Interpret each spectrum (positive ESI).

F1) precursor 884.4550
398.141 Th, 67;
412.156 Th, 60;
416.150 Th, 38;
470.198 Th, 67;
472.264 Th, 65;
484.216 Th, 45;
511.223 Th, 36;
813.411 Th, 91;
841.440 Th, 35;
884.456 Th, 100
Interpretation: No confident formula. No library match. RT = 10.2 min

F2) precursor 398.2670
109.101 Th, 11 = C8H13+;
156.101 Th, 17 = C8H14NO2+;
168.101 Th, 65 = C9H14NO2+;
182.117 Th, 13 = C10H16NO2+;
200.091 Th, 100;
213.163 Th, 19 = C16H21+;
214.107 Th, 34;
225.163 Th, 12 = C17H21+;
380.257 Th, 37 = C25H34NO2+ (H2O lost);
398.268 Th, 85 = C25H36NO3+ (precursor)
Interpretation: Ion formula probably C25H36NO3+. RT = 10.3 min.
Chance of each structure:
  CC1CC(C)C2C(C=CC(C3(C)OC3C)C2C(=O)C2=C(O)C(C(C)C)N(C)C2=O)C1 as [M+H-H2O]+ 14%
  CC=C(C)C1C(C)=CC2C=CCC(C)C2C1C(O)=C1C(=O)C(C(C)C)N(C)C1=O as [M+H]+ (in silico) 4%
  other 82%

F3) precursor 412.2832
143.085 Th, 11 = C11H11+;
170.117 Th, 16 = C9H16NO2+;
182.117 Th, 69 = C10H16NO2+;
196.096 Th, 10 = C10H14NO3+;
213.163 Th, 13 = C16H21+;
214.107 Th, 100;
225.163 Th, 10 = C17H21+;
231.174 Th, 8 = C16H23O+;
394.273 Th, 19 = C26H36NO2+ (H2O lost);
412.283 Th, 42 = C26H38NO3+ (precursor)
Interpretation: Composition C26H38NO3+; not identified further. RT = 10.3 min

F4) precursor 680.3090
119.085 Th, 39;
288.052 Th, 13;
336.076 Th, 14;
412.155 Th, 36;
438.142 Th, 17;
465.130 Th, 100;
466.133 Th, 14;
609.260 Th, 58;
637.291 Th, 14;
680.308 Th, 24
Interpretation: By mass alone: 119.085 C9H11+. No confident formula. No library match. RT = 10.3 min

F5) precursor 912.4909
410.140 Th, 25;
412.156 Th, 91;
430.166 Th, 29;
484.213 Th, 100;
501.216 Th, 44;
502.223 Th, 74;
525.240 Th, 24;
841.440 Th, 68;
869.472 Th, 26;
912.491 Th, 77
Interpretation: No confident formula. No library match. RT = 10.3 min

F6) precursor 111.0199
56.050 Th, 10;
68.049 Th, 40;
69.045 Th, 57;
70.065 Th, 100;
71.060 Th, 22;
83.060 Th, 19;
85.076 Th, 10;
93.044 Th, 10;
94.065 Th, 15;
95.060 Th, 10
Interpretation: No confident formula. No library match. RT = 10.4 min

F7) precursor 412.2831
143.085 Th, 10 = C11H11+;
170.117 Th, 17 = C9H16NO2+;
182.117 Th, 73 = C10H16NO2+;
196.096 Th, 11 = C10H14NO3+;
213.163 Th, 13 = C16H21+;
214.107 Th, 100;
225.163 Th, 11 = C17H21+;
231.174 Th, 9 = C16H23O+;
394.273 Th, 20 = C26H36NO2+ (H2O lost);
412.283 Th, 45 = C26H38NO3+ (precursor)
Interpretation: Composition C26H38NO3+; not identified further. RT = 10.5 min

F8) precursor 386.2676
170.117 Th, 47 = C9H16NO2+;
173.132 Th, 31 = C13H17+;
175.148 Th, 10 = C13H19+;
191.179 Th, 16 = C14H23+;
196.096 Th, 9 = C10H14NO3+;
196.133 Th, 28 = C11H18NO2+;
199.148 Th, 8 = C15H19+;
214.107 Th, 100;
368.257 Th, 47 = C24H34NO2+ (H2O lost);
386.268 Th, 51 = C24H36NO3+ (precursor)
Interpretation: Likely formula C24H35NO3 ([M+H]+, ion C24H36NO3+). RT = 10.5 min

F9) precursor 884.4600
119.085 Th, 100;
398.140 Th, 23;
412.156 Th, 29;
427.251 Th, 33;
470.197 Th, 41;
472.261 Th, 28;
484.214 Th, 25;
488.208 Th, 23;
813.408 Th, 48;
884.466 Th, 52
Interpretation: By mass alone: 119.085 C9H11+. No confident formula. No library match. RT = 10.5 min

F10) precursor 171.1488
55.054 Th, 4 = C4H7+;
72.044 Th, 40 = C3H6NO+ (C6H13N lost);
83.085 Th, 12 = C6H11+ (C3H8N2O lost);
84.044 Th, 2;
89.071 Th, 69 = C3H9N2O+ (C6H10 lost);
90.074 Th, 2;
100.112 Th, 13 = C6H14N+ (C3H5NO lost);
126.102 Th, 1;
130.050 Th, 2;
171.149 Th, 100 = C9H19N2O+ (precursor)
Interpretation: Likely formula C9H18N2O ([M+H]+, ion C9H19N2O+). RT = 10.5 min.
Chance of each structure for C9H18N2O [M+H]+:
  3-Cyclohexyl-1,1-dimethylurea, CN(C)C(=O)NC1CCCCC1 27%
  other 73%

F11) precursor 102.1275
56.050 Th, 3;
57.070 Th, 8 = C4H9+ (C2H7N lost);
58.065 Th, 5 = C3H8N+ (C3H8 lost);
59.061 Th, 6;
60.045 Th, 1;
72.081 Th, 2 = C4H10N+ (C2H6 lost);
74.096 Th, 12 = C4H12N+ (C2H4 lost);
84.081 Th, 2;
85.028 Th, 1;
102.128 Th, 100 = C6H16N+ (precursor)
Interpretation: Tentatively Triethylamine, CCN(CC)CC (C6H15N, [M+H]+). RT = 10.6 min.
Chance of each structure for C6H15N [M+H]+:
  Triethylamine, CCN(CC)CC 61%
  N,N-dimethylbutylamine, CCCCN(C)C 4%
  hexylamine, CCCCCCN 3%
  other 32%

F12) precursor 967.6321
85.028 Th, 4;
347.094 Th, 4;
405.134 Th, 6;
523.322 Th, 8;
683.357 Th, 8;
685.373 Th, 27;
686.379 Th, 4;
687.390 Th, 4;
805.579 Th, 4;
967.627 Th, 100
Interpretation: Neutral losses: C6H10O5 to 805.579. By mass alone: 85.028 C4H5O2+. No confident formula. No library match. RT = 10.7 min

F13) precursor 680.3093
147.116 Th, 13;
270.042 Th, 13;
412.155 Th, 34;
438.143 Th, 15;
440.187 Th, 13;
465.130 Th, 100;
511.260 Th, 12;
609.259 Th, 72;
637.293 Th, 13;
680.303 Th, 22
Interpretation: By mass alone: 147.116 C11H15+. No confident formula. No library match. RT = 10.7 min

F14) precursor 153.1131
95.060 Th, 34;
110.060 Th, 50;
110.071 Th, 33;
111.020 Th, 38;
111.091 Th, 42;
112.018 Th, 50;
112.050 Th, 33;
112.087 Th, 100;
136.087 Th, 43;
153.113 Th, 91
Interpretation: Composition C7H13N4+; not identified further. RT = 10.7 min

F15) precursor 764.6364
57.070 Th, 20 = C4H9+;
67.054 Th, 70 = C5H7+;
71.085 Th, 19 = C5H11+;
81.070 Th, 38 = C6H9+;
95.085 Th, 49 = C7H11+;
109.101 Th, 100 = C8H13+;
173.117 Th, 25 = C9H17O3+;
467.371 Th, 89 = C28H51O5+;
491.372 Th, 69 = C30H51O5+;
575.501 Th, 43 = C37H67O4+
Interpretation: Ion formula probably C46H86NO7+. RT = 10.8 min

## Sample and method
Organism or sample type: Alternaria
MS platform: Q Exactive
Study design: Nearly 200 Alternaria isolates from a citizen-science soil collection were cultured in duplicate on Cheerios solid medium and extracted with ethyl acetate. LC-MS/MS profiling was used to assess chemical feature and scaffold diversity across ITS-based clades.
Run details: material: fungal culture extract; extract: ethyl acetate; method: C18 reverse phase, positive ESI, Q Exactive; time: 3 weeks
Project: Chemical and Genetic Fungal Diversity
